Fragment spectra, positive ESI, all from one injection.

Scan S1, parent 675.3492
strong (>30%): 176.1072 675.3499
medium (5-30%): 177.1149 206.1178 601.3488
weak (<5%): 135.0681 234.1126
Ranked ion formulas (unconfirmed): C35H51N2O11+ 0.20. Precursor loses C2H2O3 to 601.3488. Eluted at 342 s.

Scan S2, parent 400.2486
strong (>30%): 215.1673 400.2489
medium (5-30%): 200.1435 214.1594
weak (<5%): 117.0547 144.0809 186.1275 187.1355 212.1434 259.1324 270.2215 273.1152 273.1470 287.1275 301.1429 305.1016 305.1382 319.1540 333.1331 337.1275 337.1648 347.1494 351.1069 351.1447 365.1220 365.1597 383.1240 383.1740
Best ion formula, uncertain: C24H34NO4+. Eluted at 343 s.
Peaks: 400.2489 C24H34NO4+ (precursor); 301.1429 C18H21O4+; 287.1275 C17H19O4+; 270.2215 C19H28N+; 215.1673 C15H21N+•; 214.1594 C15H20N+; 212.1434 C15H18N+; 200.1435 C14H18N+; 144.0809 C10H10N+; 117.0547 C5H9O3+

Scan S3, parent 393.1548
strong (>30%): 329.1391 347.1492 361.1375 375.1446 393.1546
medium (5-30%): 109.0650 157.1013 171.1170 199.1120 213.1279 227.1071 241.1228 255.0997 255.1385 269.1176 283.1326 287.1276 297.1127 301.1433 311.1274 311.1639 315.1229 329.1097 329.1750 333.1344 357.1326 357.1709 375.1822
Ion C20H25O8+, likely [M+H]+ of C20H24O8; structure open. Eluted at 345 s.
Peaks: 393.1546 C20H25O8+ (precursor); 375.1446 C20H23O7+; 357.1326 C20H21O6+; 347.1492 C19H23O6+; 333.1344 C18H21O6+; 329.1391 C19H21O5+; 315.1229 C18H19O5+; 311.1274 C19H19O4+; 301.1433 C18H21O4+; 297.1127 C18H17O4+; 287.1276 C17H19O4+; 283.1326 C18H19O3+; 269.1176 C17H17O3+; 255.1385 C17H19O2+; 241.1228 C16H17O2+; 227.1071 C15H15O2+; 213.1279 C15H17O+; 199.1120 C14H15O+; 171.1170 C13H15+; 157.1013 C12H13+; 109.0650 C7H9O+

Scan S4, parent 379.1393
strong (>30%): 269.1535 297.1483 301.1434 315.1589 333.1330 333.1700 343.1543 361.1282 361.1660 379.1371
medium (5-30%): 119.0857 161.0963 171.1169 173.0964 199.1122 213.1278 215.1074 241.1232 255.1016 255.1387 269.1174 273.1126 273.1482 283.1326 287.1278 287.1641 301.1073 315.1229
Precursor loses H2O to 361.1282, CH2O2 to 333.1330, CH2O2 + H2O to 315.1229. By mass alone: 171.1169 C13H15+, 119.0857 C9H11+. Eluted at 348 s.

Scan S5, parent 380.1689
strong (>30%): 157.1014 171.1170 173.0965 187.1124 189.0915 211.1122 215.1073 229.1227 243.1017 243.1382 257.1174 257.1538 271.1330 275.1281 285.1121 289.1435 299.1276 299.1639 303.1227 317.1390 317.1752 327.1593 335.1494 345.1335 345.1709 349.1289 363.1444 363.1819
Best ion formula, uncertain: C19H26NO7+. This ion alone may not settle the call. Eluted at 351 s.
Peaks: 363.1444 C19H23O7+; 349.1289 C18H21O7+; 345.1335 C19H21O6+; 335.1494 C18H23O6+; 317.1390 C18H21O5+; 303.1227 C17H19O5+; 299.1276 C18H19O4+; 289.1435 C17H21O4+; 285.1121 C17H17O4+; 275.1281 C16H19O4+; 271.1330 C17H19O3+; 257.1538 C17H21O2+; 257.1174 C16H17O3+; 243.1382 C16H19O2+; 243.1017 C15H15O3+; 229.1227 C15H17O2+; 215.1073 C14H15O2+; 211.1122 C15H15O+; 189.0915 C12H13O2+; 187.1124 C13H15O+; 173.0965 C12H13O+; 171.1170 C13H15+; 157.1014 C12H13+

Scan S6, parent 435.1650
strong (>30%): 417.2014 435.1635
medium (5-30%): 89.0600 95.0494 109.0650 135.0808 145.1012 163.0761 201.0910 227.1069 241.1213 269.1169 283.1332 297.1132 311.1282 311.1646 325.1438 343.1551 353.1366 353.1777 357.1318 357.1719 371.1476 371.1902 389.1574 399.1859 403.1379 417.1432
Best ion formula, uncertain: C22H27O9+. Eluted at 356 s.
Peaks: 435.1635 C22H27O9+ (precursor); 403.1379 C21H23O8+; 343.1551 C20H23O5+; 325.1438 C20H21O4+; 311.1646 C20H23O3+; 311.1282 C19H19O4+; 297.1132 C18H17O4+; 283.1332 C18H19O3+; 269.1169 C17H17O3+; 227.1069 C15H15O2+; 201.0910 C13H13O2+; 163.0761 C10H11O2+; 145.1012 C11H13+; 135.0808 C9H11O+; 109.0650 C7H9O+; 95.0494 C6H7O+; 89.0600 C4H9O2+

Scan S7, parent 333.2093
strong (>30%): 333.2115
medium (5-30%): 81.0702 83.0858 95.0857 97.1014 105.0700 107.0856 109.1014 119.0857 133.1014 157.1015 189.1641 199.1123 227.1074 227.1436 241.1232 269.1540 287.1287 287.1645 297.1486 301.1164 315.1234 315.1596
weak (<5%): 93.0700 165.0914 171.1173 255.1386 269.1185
By mass alone: 171.1173 C13H15+, 157.1015 C12H13+, 133.1014 C10H13+, 119.0857 C9H11+, 109.1014 C8H13+, 107.0856 C8H11+, 105.0700 C8H9+, 97.1014 C7H13+, 95.0857 C7H11+, 93.0700 C7H9+, 83.0858 C6H11+, 81.0702 C6H9+. Eluted at 357 s.

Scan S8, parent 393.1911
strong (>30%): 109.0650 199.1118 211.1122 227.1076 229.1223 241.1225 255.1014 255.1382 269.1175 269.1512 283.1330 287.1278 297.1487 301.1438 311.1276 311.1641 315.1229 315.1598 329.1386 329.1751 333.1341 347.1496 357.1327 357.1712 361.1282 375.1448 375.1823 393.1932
Ion C21H29O7+, likely [M+H]+ of C21H28O7; structure open. Eluted at 357 s.
Peaks: 393.1932 C21H29O7+ (precursor); 375.1823 C21H27O6+; 357.1712 C21H25O5+; 347.1496 C19H23O6+; 333.1341 C18H21O6+; 329.1751 C20H25O4+; 329.1386 C19H21O5+; 315.1598 C19H23O4+; 315.1229 C18H19O5+; 311.1641 C20H23O3+; 311.1276 C19H19O4+; 301.1438 C18H21O4+; 297.1487 C19H21O3+; 287.1278 C17H19O4+; 283.1330 C18H19O3+; 255.1382 C17H19O2+; 241.1225 C16H17O2+; 229.1223 C15H17O2+; 227.1076 C15H15O2+; 211.1122 C15H15O+; 199.1118 C14H15O+; 109.0650 C7H9O+

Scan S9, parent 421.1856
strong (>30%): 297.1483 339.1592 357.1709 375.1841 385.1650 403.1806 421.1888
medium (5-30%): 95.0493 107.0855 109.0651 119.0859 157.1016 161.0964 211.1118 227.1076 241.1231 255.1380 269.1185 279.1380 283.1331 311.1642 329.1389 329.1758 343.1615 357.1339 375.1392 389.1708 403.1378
Ion C22H29O8+, likely [M+H]+ of C22H28O8; structure open. Eluted at 359 s.
Peaks: 421.1888 C22H29O8+ (precursor); 385.1650 C22H25O6+; 357.1709 C21H25O5+; 357.1339 C20H21O6+; 339.1592 C21H23O4+; 329.1758 C20H25O4+; 329.1389 C19H21O5+; 311.1642 C20H23O3+; 297.1483 C19H21O3+; 283.1331 C18H19O3+; 279.1380 C19H19O2+; 269.1185 C17H17O3+; 255.1380 C17H19O2+; 241.1231 C16H17O2+; 227.1076 C15H15O2+; 211.1118 C15H15O+; 161.0964 C11H13O+; 157.1016 C12H13+; 119.0859 C9H11+; 109.0651 C7H9O+; 107.0855 C8H11+; 95.0493 C6H7O+

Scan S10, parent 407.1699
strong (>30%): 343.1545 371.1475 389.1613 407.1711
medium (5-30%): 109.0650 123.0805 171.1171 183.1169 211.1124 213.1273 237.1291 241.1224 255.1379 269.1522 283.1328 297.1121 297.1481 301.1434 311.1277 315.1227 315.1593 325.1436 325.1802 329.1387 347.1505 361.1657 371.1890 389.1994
Ion C21H27O8+, likely [M+H]+ of C21H26O8; structure open. Eluted at 360 s.
Peaks: 407.1711 C21H27O8+ (precursor); 389.1613 C21H25O7+; 361.1657 C20H25O6+; 347.1505 C19H23O6+; 343.1545 C20H23O5+; 329.1387 C19H21O5+; 325.1436 C20H21O4+; 315.1593 C19H23O4+; 315.1227 C18H19O5+; 311.1277 C19H19O4+; 301.1434 C18H21O4+; 297.1481 C19H21O3+; 297.1121 C18H17O4+; 283.1328 C18H19O3+; 255.1379 C17H19O2+; 241.1224 C16H17O2+; 213.1273 C15H17O+; 211.1124 C15H15O+; 183.1169 C14H15+; 171.1171 C13H15+; 123.0805 C8H11O+; 109.0650 C7H9O+

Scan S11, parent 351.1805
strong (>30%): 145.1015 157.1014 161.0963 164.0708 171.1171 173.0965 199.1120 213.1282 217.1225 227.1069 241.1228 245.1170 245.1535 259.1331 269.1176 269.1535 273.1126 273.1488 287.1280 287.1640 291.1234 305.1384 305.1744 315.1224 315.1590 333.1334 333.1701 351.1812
Ion C19H27O6+, likely [M+H]+ of C19H26O6; structure open. Eluted at 361 s.
Peaks: 351.1812 C19H27O6+ (precursor); 333.1701 C19H25O5+; 315.1590 C19H23O4+; 305.1744 C18H25O4+; 305.1384 C17H21O5+; 291.1234 C16H19O5+; 287.1640 C18H23O3+; 287.1280 C17H19O4+; 273.1488 C17H21O3+; 273.1126 C16H17O4+; 269.1535 C18H21O2+; 269.1176 C17H17O3+; 259.1331 C16H19O3+; 245.1535 C16H21O2+; 245.1170 C15H17O3+; 241.1228 C16H17O2+; 217.1225 C14H17O2+; 213.1282 C15H17O+; 199.1120 C14H15O+; 173.0965 C12H13O+; 171.1171 C13H15+; 161.0963 C11H13O+; 157.1014 C12H13+; 145.1015 C11H13+

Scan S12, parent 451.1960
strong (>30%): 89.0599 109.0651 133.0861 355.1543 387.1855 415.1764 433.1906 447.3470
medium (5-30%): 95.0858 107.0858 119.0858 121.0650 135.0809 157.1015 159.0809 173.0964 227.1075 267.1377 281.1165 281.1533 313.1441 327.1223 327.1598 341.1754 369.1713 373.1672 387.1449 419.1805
Best ion formula, uncertain: C23H31O9+. Eluted at 361 s.
Peaks: 415.1764 C23H27O7+; 387.1449 C21H23O7+; 369.1713 C22H25O5+; 355.1543 C21H23O5+; 341.1754 C21H25O4+; 327.1598 C20H23O4+; 313.1441 C19H21O4+; 281.1533 C19H21O2+; 267.1377 C18H19O2+; 227.1075 C15H15O2+; 173.0964 C12H13O+; 159.0809 C11H11O+; 157.1015 C12H13+; 135.0809 C9H11O+; 133.0861 C6H13O3+; 121.0650 C8H9O+; 119.0858 C9H11+; 109.0651 C7H9O+; 107.0858 C8H11+; 95.0858 C7H11+; 89.0599 C4H9O2+

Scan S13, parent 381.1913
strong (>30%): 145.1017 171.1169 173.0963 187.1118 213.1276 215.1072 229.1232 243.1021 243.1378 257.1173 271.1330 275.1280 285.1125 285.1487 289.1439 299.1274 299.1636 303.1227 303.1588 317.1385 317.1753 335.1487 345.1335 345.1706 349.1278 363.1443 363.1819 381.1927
Ion C20H29O7+, likely [M+H]+ of C20H28O7; structure open. Eluted at 362 s.
Peaks: 381.1927 C20H29O7+ (precursor); 363.1819 C20H27O6+; 345.1706 C20H25O5+; 335.1487 C18H23O6+; 317.1753 C19H25O4+; 317.1385 C18H21O5+; 303.1588 C18H23O4+; 303.1227 C17H19O5+; 299.1636 C19H23O3+; 299.1274 C18H19O4+; 289.1439 C17H21O4+; 285.1487 C18H21O3+; 285.1125 C17H17O4+; 275.1280 C16H19O4+; 271.1330 C17H19O3+; 243.1378 C16H19O2+; 229.1232 C15H17O2+; 215.1072 C14H15O2+; 213.1276 C15H17O+; 187.1118 C13H15O+; 173.0963 C12H13O+; 171.1169 C13H15+; 145.1017 C11H13+

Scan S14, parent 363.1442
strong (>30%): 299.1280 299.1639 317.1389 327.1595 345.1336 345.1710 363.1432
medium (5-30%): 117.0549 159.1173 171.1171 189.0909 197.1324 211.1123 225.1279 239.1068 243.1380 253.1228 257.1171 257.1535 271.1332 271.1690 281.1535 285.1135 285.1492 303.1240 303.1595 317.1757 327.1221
Ion C19H23O7+, likely [M+H]+ of C19H22O7; structure open. Eluted at 365 s.
Peaks: 363.1432 C19H23O7+ (precursor); 345.1336 C19H21O6+; 327.1221 C19H19O5+; 317.1389 C18H21O5+; 303.1240 C17H19O5+; 299.1280 C18H19O4+; 285.1492 C18H21O3+; 285.1135 C17H17O4+; 271.1332 C17H19O3+; 257.1535 C17H21O2+; 257.1171 C16H17O3+; 253.1228 C17H17O2+; 243.1380 C16H19O2+; 239.1068 C16H15O2+; 225.1279 C16H17O+; 211.1123 C15H15O+; 197.1324 C15H17+; 189.0909 C12H13O2+; 171.1171 C13H15+; 159.1173 C12H15+; 117.0549 C5H9O3+

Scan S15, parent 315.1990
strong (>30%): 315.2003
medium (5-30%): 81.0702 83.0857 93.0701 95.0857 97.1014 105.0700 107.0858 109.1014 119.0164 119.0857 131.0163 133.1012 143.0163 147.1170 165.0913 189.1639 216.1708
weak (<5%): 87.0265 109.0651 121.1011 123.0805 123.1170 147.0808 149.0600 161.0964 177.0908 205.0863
Ranked ion formulas (unconfirmed): C17H31O3S+ 0.68. Assuming C17H31O3S+: assigned ions: 189.1639 C14H21+, 165.0913 C10H13O2+, 161.0964 C11H13O+, 149.0600 C9H9O2+, 147.1170 C11H15+, 147.0808 C10H11O+, 143.0163 C6H7O2S+, 133.1012 C10H13+, 131.0163 C5H7O2S+, 123.1170 C9H15+, 123.0805 C8H11O+, 121.1011 C9H13+, 119.0857 C9H11+, 119.0164 C4H7O2S+, 109.1014 C8H13+, 109.0651 C7H9O+, 107.0858 C8H11+, 105.0700 C8H9+, 97.1014 C7H13+, 95.0857 C7H11+, 93.0701 C7H9+, 87.0265 C4H7S+, 83.0857 C6H11+, 81.0702 C6H9+. Eluted at 367 s.

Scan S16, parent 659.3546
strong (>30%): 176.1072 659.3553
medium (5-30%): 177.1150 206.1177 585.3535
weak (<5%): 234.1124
Ranked ion formulas (unconfirmed): C35H51N2O10+ 0.21. Precursor loses C2H2O3 to 585.3535. Eluted at 368 s.

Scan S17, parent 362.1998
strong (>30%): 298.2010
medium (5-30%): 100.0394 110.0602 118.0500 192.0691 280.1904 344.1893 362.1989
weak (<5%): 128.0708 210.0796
Ion C17H32NO5S+, likely [M+H]+ of C17H31NO5S; structure open. This ion alone may not settle the call. Eluted at 372 s.
Peaks: 362.1989 C17H32NO5S+ (precursor); 344.1893 C17H30NO4S+; 298.2010 C16H28NO4+; 280.1904 C16H26NO3+; 210.0796 C7H16NO4S+; 192.0691 C7H14NO3S+; 128.0708 C6H10NO2+; 118.0500 C4H8NO3+; 110.0602 C6H8NO+; 100.0394 C4H6NO2+

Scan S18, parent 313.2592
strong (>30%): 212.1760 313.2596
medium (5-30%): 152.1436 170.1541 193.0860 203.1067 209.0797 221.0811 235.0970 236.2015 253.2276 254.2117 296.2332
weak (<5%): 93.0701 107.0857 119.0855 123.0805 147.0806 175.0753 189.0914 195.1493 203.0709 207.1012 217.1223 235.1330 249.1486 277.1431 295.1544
Ranked ion formulas (unconfirmed): C16H33N4O2+ 0.80. If right, neutral C16H32N4O2, [M+H]+. Assuming C16H33N4O2+: fragments: 296.2332 C16H30N3O2+, 254.2117 C15H28NO2+, 253.2276 C15H29N2O+, 236.2015 C15H26NO+, 212.1760 C11H22N3O+, 195.1493 C11H19N2O+, 170.1541 C10H20NO+, 152.1436 C10H18N+, 147.0806 C10H11O+, 123.0805 C8H11O+, 119.0855 C9H11+, 107.0857 C8H11+, 93.0701 C7H9+. Precursor loses NH3 to 296.2332. Eluted at 375 s.

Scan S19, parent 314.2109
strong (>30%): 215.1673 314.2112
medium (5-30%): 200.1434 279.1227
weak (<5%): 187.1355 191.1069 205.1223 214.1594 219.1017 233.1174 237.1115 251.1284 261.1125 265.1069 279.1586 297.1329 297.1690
Ion C20H28NO2+, likely [M+H]+ of C20H27NO2; structure open. Eluted at 376 s.
Peaks: 314.2112 C20H28NO2+ (precursor); 215.1673 C15H21N+•; 214.1594 C15H20N+; 200.1434 C14H18N+

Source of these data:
Source given for the study: environmental samples
Mass spectrometer: Q-Exactive
Preparation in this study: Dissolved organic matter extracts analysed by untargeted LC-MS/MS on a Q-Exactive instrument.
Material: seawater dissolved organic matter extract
Method: Q-Exactive LC-MS/MS
Title: DOM Scripps Pier - 02162016
Keywords: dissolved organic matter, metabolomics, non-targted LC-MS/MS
